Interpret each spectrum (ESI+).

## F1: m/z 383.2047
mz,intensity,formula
383.204,100,precursor
95.086,10,C7H11+
125.096,7,C8H13O+
99.046,5,
81.071,4,C6H9+
107.086,4,C8H11+
109.102,4,C8H13+
305.081,4,
97.102,4,C7H13+
95.050,3,C6H7O+
123.081,3,
109.065,3,C7H9O+
93.070,3,C7H9+
282.243,3,
133.103,3,
119.086,3,C9H11+
189.115,3,
111.081,3,C7H11O+
97.065,3,C6H9O+
137.096,3,C9H13O+
121.101,3,C9H13+
323.090,3,
Annotation: Ion formula probably C18H32NaO7+. The call may need more than this one scan. Retention time: 236 s.
Structure candidates for C18H32O7 [M+Na]+, most likely first: Tributyl citrate, CCCCOC(=O)CC(O)(CC(=O)OCCCC)C(=O)OCCCC: 0.43 | other: 0.57

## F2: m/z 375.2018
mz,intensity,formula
111.044,100,C6H7O2+
129.055,96,C6H9O3+
83.086,64,C6H11+
147.065,63,C6H11O4+
101.060,62,C5H9O2+
229.143,56,C12H21O4+
211.133,51,C12H19O3+
141.091,15,C8H13O2+
83.050,11,C5H7O+
101.096,9,C6H13O+
230.147,9,
130.086,8,
212.136,8,
130.058,8,
112.048,8,
115.076,6,C6H11O2+
339.180,5,C18H27O6+ loss of 2 H2O
193.122,5,C12H17O2+
84.089,5,
148.068,5,
357.190,4,
102.063,4,
Annotation: Likely formula C18H30O8 ([M+H]+, ion C18H31O8+). Retention time: 236 s.
Structure candidates for C18H30O8 [M+H]+, most likely first: 6-[6-(5-carboxypentanoyloxy)hexoxy]-6-oxohexanoic acid, O=C(O)CCCCC(=O)OCCCCCCOC(=O)CCCCC(=O)O: 0.10 | other: 0.90

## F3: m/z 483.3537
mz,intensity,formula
117.091,100,C6H13O2+
175.133,34,C9H19O3+
115.076,16,C6H11O2+
118.095,8,
233.175,8,C12H25O4+
99.081,7,C6H11O+
447.346,6,
89.060,5,C4H9O2+
97.065,4,C6H9O+
101.096,4,C6H13O+
123.042,4,
176.136,4,
81.071,3,
157.122,3,
107.086,3,
133.086,3,
87.045,3,
99.044,3,
149.096,2,
125.096,2,
109.065,2,
448.350,2,
Annotation: Tentatively PPG (8), CC(O)COC(C)COC(C)COC(C)COC(C)COC(C)COC(C)COC(C)CO (C24H50O9, [M+H]+). Likely class: Organooxygen compounds. Retention time: 236 s.
Structure candidates for C24H50O9 [M+H]+, most likely first: PPG (8), CC(O)COC(C)COC(C)COC(C)COC(C)COC(C)COC(C)COC(C)CO: 0.61 | OCCCOCCCOCCCOCCCOCCCOCCCOCCCOCCCO: 0.03 | CC(O)COC(C)COC(C)COC(C)COCC(C)OCC(C)OCC(C)OCC(C)O: 0.03 | other: 0.33

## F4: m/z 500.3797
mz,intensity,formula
117.091,100,C6H13O2+
175.133,45,C9H19O3+
233.175,17,C12H25O4+
115.076,15,C6H11O2+
118.095,8,
483.353,6,C24H51O9+ loss of NH3
176.136,6,
99.081,5,C6H11O+
291.217,5,
101.096,4,C6H13O+
234.178,3,
157.122,3,
89.060,3,
447.346,3,
484.357,2,
97.065,2,
Annotation: [M+NH4]+ of C24H50O9, probably PPG (8), CC(O)COC(C)COC(C)COC(C)COC(C)COC(C)COC(C)COC(C)CO. Likely class: Organooxygen compounds. Retention time: 236 s.
Structure candidates for C24H50O9 [M+NH4]+, most likely first: PPG (8), CC(O)COC(C)COC(C)COC(C)COC(C)COC(C)COC(C)COC(C)CO: 0.76 | OCCCOCCCOCCCOCCCOCCCOCCCOCCCOCCCO: 0.05 | CC(O)COC(C)COC(C)COC(C)COCC(C)OCC(C)OCC(C)OCC(C)O: 0.04 | other: 0.15

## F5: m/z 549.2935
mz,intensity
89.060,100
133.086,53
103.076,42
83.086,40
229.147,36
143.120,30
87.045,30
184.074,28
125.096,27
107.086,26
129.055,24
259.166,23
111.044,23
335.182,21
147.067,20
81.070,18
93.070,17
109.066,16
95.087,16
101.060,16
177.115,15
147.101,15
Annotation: Fragments with one fitting formula: 147.101 C7H15O3+, 147.067 C7H7N4+, 129.055 C6H9O3+, 125.096 C8H13O+, 111.044 C6H7O2+, 107.086 C8H11+, 103.076 C5H11O2+, 101.060 C5H9O2+, 93.070 C7H9+, 89.060 C4H9O2+, 87.045 C4H7O2+, 83.086 C6H11+, 81.070 C6H9+. Candidate ion formulas, none certain: C25H46N2O9P+ (83% of fragment height). Retention time: 237 s.

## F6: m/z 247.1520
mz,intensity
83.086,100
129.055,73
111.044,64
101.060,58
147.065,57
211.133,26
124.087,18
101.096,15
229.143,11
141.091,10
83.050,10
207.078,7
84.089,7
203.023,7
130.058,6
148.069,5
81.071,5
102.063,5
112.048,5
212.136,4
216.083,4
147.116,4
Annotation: Precursor loses H2O to 229.143. Fragments with one fitting formula: 141.091 C8H13O2+, 124.087 C6H10N3+, 83.086 C6H11+. Candidate ion formulas, none certain: C8H19N6O3+ (56% of fragment height). Retention time: 238 s.

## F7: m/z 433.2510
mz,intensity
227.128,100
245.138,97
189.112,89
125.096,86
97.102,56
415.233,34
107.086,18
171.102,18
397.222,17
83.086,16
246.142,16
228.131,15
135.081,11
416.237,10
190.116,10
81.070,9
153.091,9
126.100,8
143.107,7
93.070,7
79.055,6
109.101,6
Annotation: Likely magnesium adduct ion: MgC18H39N3O5S+. Retention time: 238 s.

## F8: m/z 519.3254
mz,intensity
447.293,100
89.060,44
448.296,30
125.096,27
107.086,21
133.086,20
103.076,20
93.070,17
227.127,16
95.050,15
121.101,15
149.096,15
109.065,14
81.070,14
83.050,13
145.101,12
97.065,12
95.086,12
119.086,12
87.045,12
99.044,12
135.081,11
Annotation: Fragments with one fitting formula: 149.096 C10H13O+, 145.101 C11H13+, 125.096 C8H13O+, 121.101 C9H13+, 119.086 C9H11+, 109.065 C7H9O+, 107.086 C8H11+, 103.076 C5H11O2+, 99.044 C5H7O2+, 97.065 C6H9O+, 95.086 C7H11+, 95.050 C6H7O+, 93.070 C7H9+, 89.060 C4H9O2+, 87.045 C4H7O2+, 83.050 C5H7O+, 81.070 C6H9+. Retention time: 238 s.

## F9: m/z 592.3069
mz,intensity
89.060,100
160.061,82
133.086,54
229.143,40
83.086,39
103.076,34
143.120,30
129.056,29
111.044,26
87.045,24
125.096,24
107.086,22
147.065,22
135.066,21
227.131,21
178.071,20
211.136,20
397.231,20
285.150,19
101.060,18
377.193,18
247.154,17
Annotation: Fragments with one fitting formula: 147.065 C6H11O4+, 125.096 C8H13O+, 111.044 C6H7O2+, 107.086 C8H11+, 103.076 C5H11O2+, 101.060 C5H9O2+, 89.060 C4H9O2+, 87.045 C4H7O2+, 83.086 C6H11+. Retention time: 239 s.

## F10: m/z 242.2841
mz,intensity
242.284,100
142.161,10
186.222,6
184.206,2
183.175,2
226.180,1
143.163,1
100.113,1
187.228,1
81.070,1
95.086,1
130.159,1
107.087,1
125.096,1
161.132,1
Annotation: Ion formula C16H36N+; adduct and structure open. A better scan would help confirm this. Retention time: 239 s.

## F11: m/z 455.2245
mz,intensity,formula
455.225,100,precursor
211.094,21,C9H16NaO4+
267.120,17,C12H20NaO5+
125.096,5,C8H13O+
189.112,5,C9H17O4+
245.138,4,C12H21O5+
268.124,3,
89.060,3,C4H9O2+
97.102,3,C7H13+
101.060,2,C5H9O2+
212.097,2,
107.086,2,C8H11+
83.086,2,C6H11+
133.086,1,
81.070,1,C6H9+
87.045,1,C4H7O2+
135.081,1,
103.076,1,C5H11O2+
93.070,1,C7H9+
95.086,1,C7H11+
119.086,1,C9H11+
171.101,1,C9H15O3+
Annotation: Ion formula probably C21H36NaO9+. Retention time: 240 s.

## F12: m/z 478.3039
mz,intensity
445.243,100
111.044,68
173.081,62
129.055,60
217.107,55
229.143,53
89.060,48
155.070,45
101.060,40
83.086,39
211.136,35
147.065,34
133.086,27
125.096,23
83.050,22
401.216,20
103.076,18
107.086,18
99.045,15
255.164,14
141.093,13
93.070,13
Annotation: Fragments with one fitting formula: 155.070 C8H11O3+, 129.055 C6H9O3+, 125.096 C8H13O+, 111.044 C6H7O2+, 107.086 C8H11+, 103.076 C5H11O2+, 101.060 C5H9O2+, 99.045 C5H7O2+, 93.070 C7H9+, 89.060 C4H9O2+, 83.086 C6H11+, 83.050 C5H7O+. Retention time: 240 s.

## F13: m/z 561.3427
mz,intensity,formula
561.341,100,precursor
89.060,40,
103.076,24,C5H11O2+
133.086,22,
125.096,18,C8H13O+
445.256,13,
123.081,11,
87.045,10,C4H7O2+
107.086,10,C8H11+
95.086,9,C7H11+
99.045,9,C5H7O2+
189.113,9,C9H17O4+
81.070,8,C6H9+
109.065,8,C7H9O+
93.070,8,C7H9+
147.101,8,C7H15O3+
115.076,8,C6H11O2+
227.127,7,C12H19O4+
177.113,7,
97.102,7,C7H13+
97.065,7,C6H9O+
109.102,7,C8H13+
Annotation: Ion formula probably C32H49O8+. Retention time: 241 s.
Structure candidates for C32H48O8 [M+H]+, most likely first: Cucurbitacin q1, CC(=O)OC(C)(C)C=CC(=O)C(C)(O)C1C(O)CC2(C)C3CC=C4C(CC(O)C(O)C4(C)C)C3(C)C(=O)CC12C: 0.15 | other: 0.85

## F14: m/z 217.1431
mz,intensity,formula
125.096,100,C8H13O+ loss of C3H8O3
97.102,79,C7H13+
217.143,39,precursor
107.086,38,C8H11+
135.081,29,
153.091,24,C9H13O2+ loss of C2H8O2
83.086,21,C6H11+
79.055,11,C6H7+
93.070,10,C7H9+
171.138,10,C10H19O2+ loss of CH2O2
126.100,10,
81.071,10,C6H9+
159.117,9,
98.105,7,
157.101,6,
171.101,6,C9H15O3+ loss of C2H6O
105.070,6,C8H9+
95.086,5,C7H11+
109.101,5,C8H13+
189.112,5,C9H17O4+ loss of C2H4
83.050,5,C5H7O+
175.112,5,
Annotation: A weak lead: MG 8:0;O, C11H22O5, [M+H-H2O]+. Retention time: 242 s.

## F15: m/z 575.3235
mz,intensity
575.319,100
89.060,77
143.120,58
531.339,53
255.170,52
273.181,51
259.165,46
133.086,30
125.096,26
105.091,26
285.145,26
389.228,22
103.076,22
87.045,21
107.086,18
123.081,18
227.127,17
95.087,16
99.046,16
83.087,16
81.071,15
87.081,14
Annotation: Fragments with one fitting formula: 125.096 C8H13O+, 107.086 C8H11+, 105.091 C5H13O2+, 103.076 C5H11O2+, 89.060 C4H9O2+, 87.081 C5H11O+, 87.045 C4H7O2+. Retention time: 242 s.

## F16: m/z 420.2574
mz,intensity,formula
227.127,100,C12H19O4+
95.086,86,C7H11+
385.222,83,C20H33O7+ loss of H2O + NH3
245.138,66,C12H21O5+
125.096,64,C8H13O+
215.128,61,C11H19O4+
189.112,57,C9H17O4+
97.102,37,C7H13+
107.086,34,C8H11+
81.071,33,C6H9+
115.075,33,C6H11O2+
109.102,32,C8H13+
83.086,27,C6H11+
229.147,25,C15H19NO+•
93.070,24,C7H9+
213.115,24,C14H15NO+•
386.225,23,
111.081,23,C7H11O+
121.101,23,C9H13+
95.050,23,C6H7O+
363.214,22,
97.065,21,C6H9O+
Annotation: Ion formula probably C20H38NO8+. Retention time: 243 s.

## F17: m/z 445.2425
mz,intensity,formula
119.086,100,C9H11+
345.188,74,
107.086,44,C8H11+
133.065,36,C9H9O+
99.044,35,C5H7O2+
125.096,32,C8H13O+
95.087,32,
111.044,32,C6H7O2+
83.051,30,
93.070,29,C7H9+
89.060,29,C4H9O2+
81.071,27,C6H9+
101.061,27,
149.096,27,C10H13O+
109.102,26,C8H13+
273.167,25,
123.081,24,
155.073,24,
95.050,24,C6H7O+
105.070,23,C8H9+
109.066,23,
133.101,23,
Annotation: Ion formula probably C22H37O9+. Another ion of the same compound would help confirm this. Retention time: 243 s.

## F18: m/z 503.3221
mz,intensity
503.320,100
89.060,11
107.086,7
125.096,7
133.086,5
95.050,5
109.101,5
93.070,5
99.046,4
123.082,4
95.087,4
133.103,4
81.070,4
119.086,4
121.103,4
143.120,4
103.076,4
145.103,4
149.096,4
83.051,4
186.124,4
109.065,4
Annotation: Fragments with one fitting formula: 149.096 C10H13O+, 125.096 C8H13O+, 119.086 C9H11+, 109.101 C8H13+, 109.065 C7H9O+, 107.086 C8H11+, 103.076 C5H11O2+, 95.050 C6H7O+, 93.070 C7H9+, 89.060 C4H9O2+, 81.070 C6H9+. Retention time: 243 s.

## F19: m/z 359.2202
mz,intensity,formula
256.227,100,
111.044,48,C6H7O2+
101.060,32,C5H9O2+
107.086,32,C8H11+
129.055,30,C6H9O3+
128.071,29,
95.086,29,C7H11+
188.092,26,
341.208,26,
153.130,26,
109.103,25,
135.117,25,C10H15+
81.070,24,C6H9+
170.154,22,
257.230,21,
93.070,21,C7H9+
83.050,20,C5H7O+
125.098,20,
149.096,19,C10H13O+
298.201,19,
83.086,17,C6H11+
133.101,16,
Annotation: Ion formula probably C22H31O4+. A better scan would help confirm this. Retention time: 243 s.

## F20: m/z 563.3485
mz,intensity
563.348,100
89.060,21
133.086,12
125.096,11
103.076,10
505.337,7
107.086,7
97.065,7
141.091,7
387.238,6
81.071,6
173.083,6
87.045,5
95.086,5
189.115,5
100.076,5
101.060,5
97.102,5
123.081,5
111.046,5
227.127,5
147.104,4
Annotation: Fragments with one fitting formula: 141.091 C8H13O2+, 125.096 C8H13O+, 107.086 C8H11+, 103.076 C5H11O2+, 101.060 C5H9O2+, 100.076 C5H10NO+, 97.102 C7H13+, 97.065 C6H9O+, 95.086 C7H11+, 89.060 C4H9O2+, 87.045 C4H7O2+, 81.071 C6H9+. Retention time: 244 s.

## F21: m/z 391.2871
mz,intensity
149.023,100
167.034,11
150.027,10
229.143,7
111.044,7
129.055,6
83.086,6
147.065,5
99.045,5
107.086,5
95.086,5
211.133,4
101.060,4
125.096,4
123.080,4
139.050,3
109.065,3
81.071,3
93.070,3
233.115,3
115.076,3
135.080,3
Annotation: Fragments with one fitting formula: 129.055 C6H9O3+, 111.044 C6H7O2+, 83.086 C6H11+. Candidate ion formulas, none certain: C21H43O4S+ (82% of fragment height). Retention time: 244 s.

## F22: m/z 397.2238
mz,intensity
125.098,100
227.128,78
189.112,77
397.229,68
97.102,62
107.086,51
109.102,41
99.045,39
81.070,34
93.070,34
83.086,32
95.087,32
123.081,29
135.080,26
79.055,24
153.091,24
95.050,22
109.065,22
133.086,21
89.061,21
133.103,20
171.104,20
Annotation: Fragments with one fitting formula: 109.102 C8H13+, 109.065 C7H9O+, 107.086 C8H11+, 99.045 C5H7O2+, 97.102 C7H13+, 95.050 C6H7O+, 93.070 C7H9+, 83.086 C6H11+, 81.070 C6H9+, 79.055 C6H7+. Retention time: 245 s.

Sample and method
Source given for the study: environmental samples
MS platform: Q Exactive
Preparation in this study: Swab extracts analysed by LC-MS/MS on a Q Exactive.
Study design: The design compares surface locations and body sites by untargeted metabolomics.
Material: car surface swab
Area: top
Title: MS Human habitat Group 3
MassIVE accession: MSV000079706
